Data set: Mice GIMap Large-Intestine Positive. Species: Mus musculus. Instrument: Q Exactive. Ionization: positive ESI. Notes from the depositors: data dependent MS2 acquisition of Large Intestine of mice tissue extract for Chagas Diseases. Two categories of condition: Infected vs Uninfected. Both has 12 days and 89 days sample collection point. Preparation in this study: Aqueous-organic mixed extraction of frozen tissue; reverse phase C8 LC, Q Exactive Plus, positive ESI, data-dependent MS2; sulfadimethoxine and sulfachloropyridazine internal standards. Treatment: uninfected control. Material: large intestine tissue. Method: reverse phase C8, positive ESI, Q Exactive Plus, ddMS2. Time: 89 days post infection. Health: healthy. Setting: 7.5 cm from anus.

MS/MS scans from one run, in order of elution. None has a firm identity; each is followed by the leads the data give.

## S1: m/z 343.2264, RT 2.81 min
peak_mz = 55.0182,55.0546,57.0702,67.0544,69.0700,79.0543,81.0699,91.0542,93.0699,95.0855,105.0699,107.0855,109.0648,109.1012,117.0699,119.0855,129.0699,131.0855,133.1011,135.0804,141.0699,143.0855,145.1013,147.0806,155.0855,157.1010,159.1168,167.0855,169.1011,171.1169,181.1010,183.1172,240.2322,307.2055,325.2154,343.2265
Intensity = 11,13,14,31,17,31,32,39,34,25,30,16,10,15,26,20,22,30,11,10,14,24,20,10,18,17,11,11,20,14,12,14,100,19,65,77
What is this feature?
Fragments: 325.2154 C22H29O2+, 93.0699 C7H9+, 91.0542 C7H7+, 81.0699 C6H9+. Composition C22H31O3+; not identified further.
Ranked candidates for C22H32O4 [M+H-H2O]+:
Iloprost, CC#CCC(C)C(O)C=CC1C(O)CC2CC(=CCCCC(=O)O)CC21: 15%
not listed: 85%

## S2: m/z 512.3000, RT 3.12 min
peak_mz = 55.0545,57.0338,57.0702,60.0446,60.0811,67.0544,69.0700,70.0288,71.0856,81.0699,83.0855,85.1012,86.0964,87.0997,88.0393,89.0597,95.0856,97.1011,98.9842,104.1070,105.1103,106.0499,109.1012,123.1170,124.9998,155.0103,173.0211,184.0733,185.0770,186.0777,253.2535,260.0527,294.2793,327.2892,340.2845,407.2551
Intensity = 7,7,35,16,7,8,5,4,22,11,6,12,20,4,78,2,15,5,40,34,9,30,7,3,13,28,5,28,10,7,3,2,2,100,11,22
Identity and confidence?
Fragment formulas: 327.2892 C20H39O3+, 98.9842 H4O4P+, 88.0393 C3H6NO2+. Tentatively the lipid LPS 17:0 (C23H46NO9P, [M+H]+).

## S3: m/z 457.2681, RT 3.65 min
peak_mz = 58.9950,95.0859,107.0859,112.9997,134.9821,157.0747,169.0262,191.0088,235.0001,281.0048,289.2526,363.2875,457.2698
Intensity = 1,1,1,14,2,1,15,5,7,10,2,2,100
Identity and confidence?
C22H43NaO6P+; most likely C22H43O6P as [M+Na]+. No structure assigned. This ion alone may not settle the call.

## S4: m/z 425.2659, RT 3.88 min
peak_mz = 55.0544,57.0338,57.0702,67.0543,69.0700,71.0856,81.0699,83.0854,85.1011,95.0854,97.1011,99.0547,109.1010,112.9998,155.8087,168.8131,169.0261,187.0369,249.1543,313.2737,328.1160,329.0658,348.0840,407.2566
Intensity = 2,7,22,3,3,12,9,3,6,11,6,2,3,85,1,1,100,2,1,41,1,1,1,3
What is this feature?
Tentatively CCCCCCCCCCCCCCCC(=O)OCC(O)COP(=O)(O)OC or a related isomer (C20H41O7P, [M+H]+). Class: Glycerophospholipids.
Ranked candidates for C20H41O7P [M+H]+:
CCCCCCCCCCCCCCCC(=O)OCC(O)COP(=O)(O)OC: 68%
CCCCCCCCCCCCCCCC(=O)OC(CO)COP(=O)(O)OC (in silico): 3%
not listed: 29%

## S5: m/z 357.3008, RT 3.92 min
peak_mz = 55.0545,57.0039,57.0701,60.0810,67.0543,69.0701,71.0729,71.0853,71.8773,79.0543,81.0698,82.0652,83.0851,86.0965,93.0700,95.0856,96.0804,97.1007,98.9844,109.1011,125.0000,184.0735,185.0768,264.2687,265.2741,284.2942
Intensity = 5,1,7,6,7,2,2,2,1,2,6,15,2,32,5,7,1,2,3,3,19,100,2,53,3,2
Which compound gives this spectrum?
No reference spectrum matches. No formula scored well. Low-mass fragments fit 95.0856 C7H11+, 93.0700 C7H9+, 86.0965 C5H12N+, 82.0652 C5H8N+, 81.0698 C6H9+, 67.0543 C5H7+, 60.0810 C3H10N+, 57.0701 C4H9+.

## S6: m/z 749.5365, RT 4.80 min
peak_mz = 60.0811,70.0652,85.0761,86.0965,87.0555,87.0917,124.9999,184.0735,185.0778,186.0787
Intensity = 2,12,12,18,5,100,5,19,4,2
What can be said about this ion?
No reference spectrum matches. No formula scored well. Low-mass fragments fit 87.0917 C4H11N2+, 87.0555 C3H7N2O+, 86.0965 C5H12N+, 85.0761 C4H9N2+, 70.0652 C4H8N+.

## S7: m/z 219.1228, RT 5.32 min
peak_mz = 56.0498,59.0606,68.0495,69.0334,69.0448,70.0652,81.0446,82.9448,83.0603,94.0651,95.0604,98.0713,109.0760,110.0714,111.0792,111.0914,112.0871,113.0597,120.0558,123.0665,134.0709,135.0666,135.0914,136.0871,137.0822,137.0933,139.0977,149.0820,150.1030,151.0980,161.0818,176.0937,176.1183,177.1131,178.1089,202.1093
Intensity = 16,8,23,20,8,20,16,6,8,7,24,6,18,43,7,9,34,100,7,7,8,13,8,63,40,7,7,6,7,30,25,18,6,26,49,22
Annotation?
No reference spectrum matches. No formula scored well. Neutral losses: C2H2O to 177.1131. Low-mass fragments fit 161.0818 C8H9N4+, 151.0980 C7H11N4+, 137.0822 C6H9N4+, 136.0871 C7H10N3+, 113.0597 C6H9O2+, 112.0871 C5H10N3+, 110.0714 C5H8N3+, 95.0604 C5H7N2+. Often a marker: 110.0714 (histidine immonium); isomers are possible.

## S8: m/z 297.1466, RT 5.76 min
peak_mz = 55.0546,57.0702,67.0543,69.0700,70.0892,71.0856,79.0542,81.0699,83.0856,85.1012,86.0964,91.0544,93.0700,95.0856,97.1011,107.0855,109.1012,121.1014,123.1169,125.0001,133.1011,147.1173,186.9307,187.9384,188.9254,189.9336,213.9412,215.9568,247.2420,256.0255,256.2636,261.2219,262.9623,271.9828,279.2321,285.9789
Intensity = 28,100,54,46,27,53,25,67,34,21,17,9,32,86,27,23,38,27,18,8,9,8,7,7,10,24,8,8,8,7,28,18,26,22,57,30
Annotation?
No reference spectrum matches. No formula scored well. Low-mass fragments fit 109.1012 C8H13+, 95.0856 C7H11+, 83.0856 C6H11+, 81.0699 C6H9+, 71.0856 C5H11+, 69.0700 C5H9+, 67.0543 C5H7+, 57.0702 C4H9+.

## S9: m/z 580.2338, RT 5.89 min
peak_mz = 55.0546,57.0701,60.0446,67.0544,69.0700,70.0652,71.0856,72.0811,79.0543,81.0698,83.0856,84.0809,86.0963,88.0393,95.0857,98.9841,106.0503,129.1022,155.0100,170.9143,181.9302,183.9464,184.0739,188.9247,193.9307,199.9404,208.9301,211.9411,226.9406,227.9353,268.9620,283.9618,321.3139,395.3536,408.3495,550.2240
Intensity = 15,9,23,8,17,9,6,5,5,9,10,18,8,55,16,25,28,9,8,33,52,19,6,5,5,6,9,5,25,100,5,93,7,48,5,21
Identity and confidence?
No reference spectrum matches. No formula scored well. Neutral losses: CH2O to 550.2240. Low-mass fragments fit 106.0503 C3H8NO3+, 95.0857 C7H11+, 88.0393 C3H6NO2+, 84.0809 C5H10N+, 83.0856 C6H11+, 69.0700 C5H9+, 60.0446 C2H6NO+, 55.0546 C4H7+. Often a marker: 84.0809 (lysine or pipecolate immonium); isomers are possible.

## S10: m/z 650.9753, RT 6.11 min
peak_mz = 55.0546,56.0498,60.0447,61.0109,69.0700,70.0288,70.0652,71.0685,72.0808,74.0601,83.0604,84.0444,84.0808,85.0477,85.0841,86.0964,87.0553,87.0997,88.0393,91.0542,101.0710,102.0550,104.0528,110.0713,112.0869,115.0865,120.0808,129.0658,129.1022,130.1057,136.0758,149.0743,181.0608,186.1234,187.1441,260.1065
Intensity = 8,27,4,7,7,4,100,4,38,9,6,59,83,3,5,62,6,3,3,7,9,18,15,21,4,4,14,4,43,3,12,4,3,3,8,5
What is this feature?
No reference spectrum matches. No formula scored well. Low-mass fragments fit 129.1022 C6H13N2O+, 110.0713 C5H8N3+, 86.0964 C5H12N+, 84.0808 C5H10N+, 84.0444 C4H6NO+, 72.0808 C4H10N+, 70.0652 C4H8N+, 56.0498 C3H6N+. Often a marker: 110.0713 (histidine immonium), 86.0964 (leucine or isoleucine immonium), 84.0808 (lysine or pipecolate immonium); isomers are possible.

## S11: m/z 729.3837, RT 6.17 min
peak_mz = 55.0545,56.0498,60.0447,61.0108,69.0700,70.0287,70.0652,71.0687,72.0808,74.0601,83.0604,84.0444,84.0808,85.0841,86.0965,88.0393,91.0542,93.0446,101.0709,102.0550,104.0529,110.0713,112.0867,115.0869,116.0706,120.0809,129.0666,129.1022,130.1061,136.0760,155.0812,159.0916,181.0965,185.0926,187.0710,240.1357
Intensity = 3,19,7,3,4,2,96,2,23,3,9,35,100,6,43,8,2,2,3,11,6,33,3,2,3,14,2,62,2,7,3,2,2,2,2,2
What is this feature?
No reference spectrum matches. No formula scored well. Low-mass fragments fit 129.1022 C6H13N2O+, 110.0713 C5H8N3+, 86.0965 C5H12N+, 84.0808 C5H10N+, 84.0444 C4H6NO+, 72.0808 C4H10N+, 70.0652 C4H8N+, 56.0498 C3H6N+. Often a marker: 110.0713 (histidine immonium), 86.0965 (leucine or isoleucine immonium), 84.0808 (lysine or pipecolate immonium); isomers are possible.
